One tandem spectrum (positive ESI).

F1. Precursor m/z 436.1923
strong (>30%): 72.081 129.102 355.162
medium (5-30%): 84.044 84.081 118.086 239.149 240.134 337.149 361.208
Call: Fragments with one fitting formula: 129.102 C6H13N2O+, 118.086 C5H12NO2+, 84.081 C5H10N+, 84.044 C4H6NO+, 72.081 C4H10N+. Possible markers: 84.081 (lysine or pipecolate immonium), 84.044 (glutamate or glutamine fragment). The spectrum may be mixed. Retention time: 283 s. Energy setting: 32.

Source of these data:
Organism or sample type: Homo sapiens
Instrument: Thermo Q Exactive HF-X Orbitrap
Preparation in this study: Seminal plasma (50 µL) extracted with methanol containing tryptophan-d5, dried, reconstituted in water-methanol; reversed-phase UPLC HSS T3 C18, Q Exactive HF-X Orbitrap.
Material: seminal plasma
Clinical group: normal semen quality
Birth outcome: Live birth
Run details: seminal quality: NSQ
Data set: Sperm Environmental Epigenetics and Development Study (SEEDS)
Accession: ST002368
